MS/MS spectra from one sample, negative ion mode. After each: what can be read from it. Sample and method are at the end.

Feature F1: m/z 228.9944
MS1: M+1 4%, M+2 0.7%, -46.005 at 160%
68.9958 100 CF3-
112.9871 28
182.9897 8 C3HF6O2- (CH2O2 lost)
Annotation: Best ion formula, uncertain: C4H3F6O4-. (p = 0.84). Elutes at 3.1 min. Energy setting: 53.

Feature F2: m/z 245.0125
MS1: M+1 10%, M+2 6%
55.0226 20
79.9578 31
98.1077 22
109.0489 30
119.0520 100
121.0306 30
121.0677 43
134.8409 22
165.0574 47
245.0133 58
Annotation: Composition C9H9O6S-; not identified further. Some main peaks are unassigned, so the spectrum may be mixed. Elutes at 2.9 min. Energy setting: 53.

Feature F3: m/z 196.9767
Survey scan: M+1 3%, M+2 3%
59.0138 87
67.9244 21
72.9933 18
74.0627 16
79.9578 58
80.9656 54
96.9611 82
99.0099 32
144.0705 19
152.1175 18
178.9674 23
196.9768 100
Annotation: Losses from the precursor: H2O to 178.9674. Formula: undetermined. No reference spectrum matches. Elutes at 3.1 min. Energy setting: 53.

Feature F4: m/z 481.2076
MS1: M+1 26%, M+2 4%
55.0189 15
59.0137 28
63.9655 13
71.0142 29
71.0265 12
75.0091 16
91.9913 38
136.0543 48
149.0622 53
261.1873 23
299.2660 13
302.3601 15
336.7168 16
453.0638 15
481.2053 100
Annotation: Formula: undetermined. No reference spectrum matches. Elutes at 2.8 min. Energy setting: 53.

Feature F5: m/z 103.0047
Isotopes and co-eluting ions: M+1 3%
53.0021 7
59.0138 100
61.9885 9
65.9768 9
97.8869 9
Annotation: Losses from the precursor: CO2 to 59.0138. Formula: undetermined. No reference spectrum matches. Elutes at 2.9 min. Energy setting: 53.

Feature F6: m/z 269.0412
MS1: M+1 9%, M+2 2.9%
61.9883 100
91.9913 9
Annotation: Best ion formula, uncertain: C10H9N2O7-. (p = 0.68). Elutes at 3.0 min. Energy setting: 53.

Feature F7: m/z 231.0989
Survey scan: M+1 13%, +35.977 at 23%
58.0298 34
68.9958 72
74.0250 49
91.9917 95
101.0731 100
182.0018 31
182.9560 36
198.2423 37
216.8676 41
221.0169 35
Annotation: C9H15N2O5-; most likely C9H16N2O5 as [M-H]-. No structure assigned. Elutes at 3.0 min. Energy setting: 53.

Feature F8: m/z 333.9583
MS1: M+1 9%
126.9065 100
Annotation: Likely inorganic or metal-containing ion. (p = 0.65). Elutes at 3.0 min. Energy setting: 53.

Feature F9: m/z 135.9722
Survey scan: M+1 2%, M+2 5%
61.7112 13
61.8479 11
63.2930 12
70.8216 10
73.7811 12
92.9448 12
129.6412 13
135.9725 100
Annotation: Likely inorganic or metal-containing ion. A better scan would help confirm this. (p = 0.78). Elutes at 2.9 min. Energy setting: 53.

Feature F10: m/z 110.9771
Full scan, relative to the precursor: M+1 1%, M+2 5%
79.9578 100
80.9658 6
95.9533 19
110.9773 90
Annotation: Likely inorganic or metal-containing ion. (p = 0.80). Elutes at 2.9 min. Energy setting: 53.

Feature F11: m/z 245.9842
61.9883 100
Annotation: Formula candidates: C4H9NO7PS-, score 0.15. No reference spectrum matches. Elutes at 3.3 min. Energy setting: 53.

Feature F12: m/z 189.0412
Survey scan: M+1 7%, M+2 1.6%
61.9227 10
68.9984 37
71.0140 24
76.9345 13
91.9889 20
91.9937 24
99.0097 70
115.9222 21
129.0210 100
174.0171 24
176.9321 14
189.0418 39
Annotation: Losses from the precursor: C2H4O2 to 129.0210. Formula: undetermined. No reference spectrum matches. Elutes at 3.3 min. Energy setting: 53.

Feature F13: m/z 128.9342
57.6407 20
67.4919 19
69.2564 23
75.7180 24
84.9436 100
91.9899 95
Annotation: Likely inorganic or metal-containing ion. A better scan would help confirm this. (p = 0.78). Elutes at 3.1 min. Energy setting: 53.

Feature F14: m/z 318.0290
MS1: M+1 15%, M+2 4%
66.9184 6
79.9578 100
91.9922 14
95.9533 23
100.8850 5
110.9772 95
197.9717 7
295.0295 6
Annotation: Likely inorganic or metal-containing ion. (p = 0.80). Elutes at 3.0 min. Energy setting: 53.

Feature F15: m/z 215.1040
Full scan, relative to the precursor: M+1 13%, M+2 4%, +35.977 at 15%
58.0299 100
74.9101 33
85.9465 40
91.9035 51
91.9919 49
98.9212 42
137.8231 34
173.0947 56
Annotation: Best ion formula, uncertain: C9H15N2O4-. A better scan would help confirm this. Some main peaks are unassigned, so the spectrum may be mixed. Elutes at 2.8 min. Energy setting: 53.

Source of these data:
Mass spectrometer: Thermo Q Exactive Orbitrap
Run type: pooled QC
This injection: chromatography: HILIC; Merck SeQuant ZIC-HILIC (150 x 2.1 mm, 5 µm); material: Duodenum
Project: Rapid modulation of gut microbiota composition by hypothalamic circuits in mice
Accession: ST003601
